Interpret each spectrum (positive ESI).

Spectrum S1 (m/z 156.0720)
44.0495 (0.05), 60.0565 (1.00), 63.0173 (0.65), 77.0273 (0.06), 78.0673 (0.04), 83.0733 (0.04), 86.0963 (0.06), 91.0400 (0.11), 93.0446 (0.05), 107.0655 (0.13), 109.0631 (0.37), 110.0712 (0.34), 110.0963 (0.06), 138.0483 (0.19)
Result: Low-mass fragments fit 110.0963 C7H12N+. Retention 373 s. Energy setting: 50.

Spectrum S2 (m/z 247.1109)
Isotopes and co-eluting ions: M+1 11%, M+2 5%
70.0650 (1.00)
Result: Likely Methionylproline, CSCCC(N)C(=O)N1CCCC1C(=O)O or a close isomer (C10H18N2O3S, [M+H]+). Estimated probability 0.73. Retention 375 s. Energy setting: 50.
Chance of each structure for C10H18N2O3S [M+H]+: Methionylproline, CSCCC(N)C(=O)N1CCCC1C(=O)O 73% | Prolyl-Methionine, CSCCC(NC(=O)C1CCCN1)C(=O)O 4% | none of these 23%
Fragment ions: 70.0650 C4H8N+

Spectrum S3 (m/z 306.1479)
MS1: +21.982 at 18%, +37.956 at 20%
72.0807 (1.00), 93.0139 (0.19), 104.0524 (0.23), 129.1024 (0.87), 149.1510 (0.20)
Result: [M+H]+ of C12H23N3O4S; a weak lead is Val-Gly-Met, CSCCC(NC(=O)CNC(=O)C(N)C(C)C)C(=O)O or something close to it. Estimated probability 0.51. Retention 373 s. Energy setting: 50.
Chance of each structure for C12H23N3O4S [M+H]+: Gly-Val-Met, CSCCC(NC(=O)C(NC(=O)CN)C(C)C)C(=O)O 30% | Val-Gly-Met, CSCCC(NC(=O)CNC(=O)C(N)C(C)C)C(=O)O 18% | Val-Met-Gly, CSCCC(NC(=O)C(N)C(C)C)C(=O)NCC(=O)O 4% | none of these 48%
Fragment ions: 72.0807 C4H10N+ | 104.0524 C4H10NS+ | 129.1024 C6H13N2O+

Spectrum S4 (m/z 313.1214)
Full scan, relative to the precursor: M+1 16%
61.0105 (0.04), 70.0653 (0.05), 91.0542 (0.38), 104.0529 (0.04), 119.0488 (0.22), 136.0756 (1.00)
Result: Likely Tyr-Met, CSCCC(NC(=O)C(N)Cc1ccc(O)cc1)C(=O)O or a close isomer (C14H20N2O4S, [M+H]+). Estimated probability 0.72. Retention 373 s. Energy setting: 50.
Chance of each structure for C14H20N2O4S [M+H]+: Tyr-Met, CSCCC(NC(=O)C(N)Cc1ccc(O)cc1)C(=O)O 72% | Methionyl-tyrosine, CSCCC(N)C(=O)NC(Cc1ccc(O)cc1)C(=O)O 4% | none of these 24%
Fragment ions: 61.0105 C2H5S+ | 70.0653 C4H8N+ | 91.0542 C7H7+ | 104.0529 C4H10NS+ | 119.0488 C8H7O+ | 136.0756 C8H10NO+

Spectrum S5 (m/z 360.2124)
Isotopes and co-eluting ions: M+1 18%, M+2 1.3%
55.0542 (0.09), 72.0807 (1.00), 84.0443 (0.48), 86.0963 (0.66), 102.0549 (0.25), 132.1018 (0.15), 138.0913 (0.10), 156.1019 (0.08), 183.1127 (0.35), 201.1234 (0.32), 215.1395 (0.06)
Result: [M+H]+ of C16H29N3O6; a weak lead is Glu-Val-Leu, CC(C)CC(NC(=O)C(NC(=O)C(N)CCC(=O)O)C(C)C)C(=O)O or something close to it. Likely class: Polypeptides. Estimated probability 0.52. Retention 372 s. Energy setting: 50.
Chance of each structure for C16H29N3O6 [M+H]+: Glu-Val-Ile, CCC(C)C(NC(=O)C(NC(=O)C(N)CCC(=O)O)C(C)C)C(=O)O 30% | Glu-Val-Leu, CC(C)CC(NC(=O)C(NC(=O)C(N)CCC(=O)O)C(C)C)C(=O)O 10% | none of these 60%
Fragment ions: 55.0542 C4H7+ | 72.0807 C4H10N+ | 84.0443 C4H6NO+ | 86.0963 C5H12N+ | 102.0549 C4H8NO2+ | 132.1018 C6H14NO2+ | 138.0913 C8H12NO+ | 156.1019 C8H14NO2+ | 183.1127 C9H15N2O2+ | 201.1234 C9H17N2O3+ | 215.1395 C10H19N2O3+

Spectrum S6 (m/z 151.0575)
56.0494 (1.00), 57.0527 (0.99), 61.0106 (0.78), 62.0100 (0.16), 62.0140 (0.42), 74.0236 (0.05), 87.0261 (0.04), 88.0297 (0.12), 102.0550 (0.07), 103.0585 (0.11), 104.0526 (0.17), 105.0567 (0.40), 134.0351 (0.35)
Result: Low-mass fragments fit 74.0236 C2H4NO2+, 56.0494 C3H6N+. The spectrum may be mixed. Retention 373 s. Energy setting: 50.

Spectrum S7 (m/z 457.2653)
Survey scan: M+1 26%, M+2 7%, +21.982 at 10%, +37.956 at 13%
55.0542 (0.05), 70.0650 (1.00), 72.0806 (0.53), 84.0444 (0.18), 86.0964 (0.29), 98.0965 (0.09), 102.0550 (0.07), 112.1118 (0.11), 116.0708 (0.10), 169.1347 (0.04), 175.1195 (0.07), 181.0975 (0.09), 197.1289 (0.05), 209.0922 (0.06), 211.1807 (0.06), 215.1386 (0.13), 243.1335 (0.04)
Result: C21H37N4O7+; most likely C21H36N4O7 as [M+H]+. No structure assigned. Estimated probability 0.89. Retention 375 s. Energy setting: 50.
Fragment ions: 55.0542 C4H7+ | 70.0650 C4H8N+ | 72.0806 C4H10N+ | 84.0444 C4H6NO+ | 86.0964 C5H12N+ | 98.0965 C6H12N+ | 102.0550 C4H8NO2+ | 112.1118 C7H14N+ | 116.0708 C5H10NO2+ | 175.1195 C6H15N4O2+ | 181.0975 C9H13N2O2+ | 197.1289 C10H17N2O2+ | 209.0922 C10H13N2O3+ | 211.1807 C12H23N2O+ | 215.1386 C10H19N2O3+ | 243.1335 C11H19N2O4+

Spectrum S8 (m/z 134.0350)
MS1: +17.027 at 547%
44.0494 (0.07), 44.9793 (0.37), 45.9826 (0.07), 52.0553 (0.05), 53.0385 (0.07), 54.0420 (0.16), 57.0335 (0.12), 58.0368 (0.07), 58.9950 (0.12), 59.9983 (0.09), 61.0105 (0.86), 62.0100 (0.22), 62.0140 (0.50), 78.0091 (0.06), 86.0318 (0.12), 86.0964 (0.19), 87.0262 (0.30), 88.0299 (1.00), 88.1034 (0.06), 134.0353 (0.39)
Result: Neutral losses: CH2O2 to 88.0299, CH4S to 86.0318. Low-mass fragments fit 57.0335 C3H5O+, 53.0385 C4H5+, 44.0494 C2H6N+. Retention 374 s. Energy setting: 50.

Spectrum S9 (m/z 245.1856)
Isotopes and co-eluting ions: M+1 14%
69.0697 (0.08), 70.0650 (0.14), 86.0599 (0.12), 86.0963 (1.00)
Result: [M+H]+ of C12H24N2O3; a weak lead is H-Leu-Ile-OH, CCC(C)C(NC(=O)C(N)CC(C)C)C(=O)O or something close to it. Estimated probability 0.56. Retention 372 s. Energy setting: 50.
Fragment ions: 69.0697 C5H9+ | 70.0650 C4H8N+ | 86.0599 C4H8NO+ | 86.0963 C5H12N+

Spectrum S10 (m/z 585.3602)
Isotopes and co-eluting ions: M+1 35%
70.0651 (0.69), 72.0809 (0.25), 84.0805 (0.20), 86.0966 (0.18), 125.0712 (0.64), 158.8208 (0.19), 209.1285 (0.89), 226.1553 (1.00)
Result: Low-mass fragments fit 125.0712 C6H9N2O+, 86.0966 C5H12N+, 84.0805 C5H10N+, 72.0809 C4H10N+, 70.0651 C4H8N+. Formula candidates: C27H49N6O8+ 0.48. Retention 373 s. Energy setting: 50.

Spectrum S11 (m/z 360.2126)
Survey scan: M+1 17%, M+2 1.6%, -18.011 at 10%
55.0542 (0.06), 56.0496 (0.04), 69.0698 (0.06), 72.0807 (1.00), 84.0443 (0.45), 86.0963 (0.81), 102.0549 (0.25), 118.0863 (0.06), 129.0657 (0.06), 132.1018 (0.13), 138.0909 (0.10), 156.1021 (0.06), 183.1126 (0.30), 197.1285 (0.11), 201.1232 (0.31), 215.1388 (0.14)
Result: [M+H]+ of C16H29N3O6; a weak lead is Glu-Val-Leu, CC(C)CC(NC(=O)C(NC(=O)C(N)CCC(=O)O)C(C)C)C(=O)O or something close to it. Estimated probability 0.52. Retention 377 s. Energy setting: 50.
Chance of each structure for C16H29N3O6 [M+H]+: Glu-Val-Ile, CCC(C)C(NC(=O)C(NC(=O)C(N)CCC(=O)O)C(C)C)C(=O)O 30% | Glu-Val-Leu, CC(C)CC(NC(=O)C(NC(=O)C(N)CCC(=O)O)C(C)C)C(=O)O 10% | none of these 60%
Fragment ions: 55.0542 C4H7+ | 56.0496 C3H6N+ | 69.0698 C5H9+ | 72.0807 C4H10N+ | 84.0443 C4H6NO+ | 86.0963 C5H12N+ | 102.0549 C4H8NO2+ | 118.0863 C5H12NO2+ | 129.0657 C5H9N2O2+ | 132.1018 C6H14NO2+ | 138.0909 C8H12NO+ | 156.1021 C8H14NO2+ | 183.1126 C9H15N2O2+ | 197.1285 C10H17N2O2+ | 201.1232 C9H17N2O3+ | 215.1388 C10H19N2O3+

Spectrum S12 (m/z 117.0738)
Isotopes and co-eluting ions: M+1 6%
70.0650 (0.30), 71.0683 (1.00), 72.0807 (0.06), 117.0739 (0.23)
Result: Ion formula C5H10NO2+; adduct and structure open. What was isolated is the M+1 isotope of that ion. Retention 376 s. Energy setting: 50.

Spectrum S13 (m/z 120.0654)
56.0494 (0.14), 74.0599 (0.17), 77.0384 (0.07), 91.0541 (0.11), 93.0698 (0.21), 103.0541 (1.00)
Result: Ion formula C4H10NO3+; adduct and structure open. The spectrum may be mixed. Retention 376 s. Energy setting: 50.

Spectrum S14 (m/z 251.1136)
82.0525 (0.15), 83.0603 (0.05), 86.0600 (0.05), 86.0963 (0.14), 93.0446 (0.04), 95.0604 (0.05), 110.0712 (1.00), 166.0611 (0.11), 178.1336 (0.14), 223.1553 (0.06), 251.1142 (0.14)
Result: C11H15N4O3+; most likely C11H14N4O3 as [M+H]+. No structure assigned. Likely class: Carboxylic acids and derivatives. Estimated probability 0.87. The spectrum may be mixed. Retention 373 s. Energy setting: 50.
Fragment ions: 83.0603 C4H7N2+ | 86.0600 C4H8NO+ | 86.0963 C5H12N+ | 93.0446 C5H5N2+ | 95.0604 C5H7N2+ | 110.0712 C5H8N3+ | 166.0611 C7H8N3O2+ | 251.1142 C11H15N4O3+ precursor

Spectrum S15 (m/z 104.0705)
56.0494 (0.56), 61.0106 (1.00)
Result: C4H10NO2+; most likely C4H9NO2 as [M+H]+. No structure assigned. Some main peaks are unassigned, so the spectrum may be mixed. The spectrum may be mixed. Retention 376 s. Energy setting: 50.

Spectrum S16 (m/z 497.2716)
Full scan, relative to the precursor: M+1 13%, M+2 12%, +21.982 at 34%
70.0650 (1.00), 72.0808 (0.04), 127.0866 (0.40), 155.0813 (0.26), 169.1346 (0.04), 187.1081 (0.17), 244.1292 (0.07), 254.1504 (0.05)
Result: [M+H]+ of C22H36N6O7; a weak lead is CC(NC(=O)C1CCCN1C(=O)CNC(=O)C(NC(=O)C1CCCN1C(=O)CN)C(C)C)C(=O)O or something close to it. Estimated probability 0.55. Retention 374 s. Energy setting: 50.
Chance of each structure for C22H36N6O7 [M+H]+: CC(NC(=O)C1CCCN1C(=O)CNC(=O)C(NC(=O)C1CCCN1C(=O)CN)C(C)C)C(=O)O 55% | none of these 45%
Fragment ions: 70.0650 C4H8N+ | 72.0808 C4H10N+ | 127.0866 C6H11N2O+ | 155.0813 C7H11N2O2+ | 187.1081 C8H15N2O3+ | 244.1292 C10H18N3O4+ | 254.1504 C12H20N3O3+

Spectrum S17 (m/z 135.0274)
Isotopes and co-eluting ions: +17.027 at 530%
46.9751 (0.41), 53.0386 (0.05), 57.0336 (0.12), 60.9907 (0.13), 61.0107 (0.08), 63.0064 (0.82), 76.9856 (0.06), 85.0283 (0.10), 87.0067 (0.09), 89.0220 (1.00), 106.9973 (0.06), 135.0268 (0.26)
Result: Neutral losses: CH2O2 to 89.0220. Low-mass fragments fit 85.0283 C4H5O2+, 57.0336 C3H5O+. Retention 374 s. Energy setting: 50.

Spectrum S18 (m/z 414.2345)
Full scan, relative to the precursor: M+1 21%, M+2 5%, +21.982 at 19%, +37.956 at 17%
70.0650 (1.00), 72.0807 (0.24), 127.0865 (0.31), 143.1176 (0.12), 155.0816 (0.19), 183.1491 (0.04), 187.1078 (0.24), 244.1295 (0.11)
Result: [M+H]+ of C18H31N5O6; a weak lead is CC(N)C(=O)NC(C(=O)NCC(=O)N1CCCC1C(=O)NC(C)C(=O)O)C(C)C or something close to it. Likely class: Polypeptides. Estimated probability 0.51. Retention 376 s. Energy setting: 50.
Chance of each structure for C18H31N5O6 [M+H]+: CC(N)C(=O)NC(C(=O)NCC(=O)N1CCCC1C(=O)NC(C)C(=O)O)C(C)C 39% | CC(NC(=O)C1CCCN1C(=O)CNC(=O)C(C)NC(=O)C(N)C(C)C)C(=O)O (in silico) 3% | none of these 58%
Fragment ions: 70.0650 C4H8N+ | 72.0807 C4H10N+ | 127.0865 C6H11N2O+ | 143.1176 C7H15N2O+ | 155.0816 C7H11N2O2+ | 183.1491 C10H19N2O+ | 187.1078 C8H15N2O3+ | 244.1295 C10H18N3O4+

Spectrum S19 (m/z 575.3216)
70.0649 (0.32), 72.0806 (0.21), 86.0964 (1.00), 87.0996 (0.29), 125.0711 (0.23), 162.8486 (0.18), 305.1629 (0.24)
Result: Low-mass fragments fit 125.0711 C6H9N2O+, 86.0964 C5H12N+, 72.0806 C4H10N+, 70.0649 C4H8N+. The spectrum may be mixed. Retention 375 s. Energy setting: 50.

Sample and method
Source: Escherichia coli
MS platform: Thermo Orbitrap Exploris 240
Sample metadata: time: 4 h; material: culture supernatant; strain: clinical isolate; dose: 4x MIC
Dataset: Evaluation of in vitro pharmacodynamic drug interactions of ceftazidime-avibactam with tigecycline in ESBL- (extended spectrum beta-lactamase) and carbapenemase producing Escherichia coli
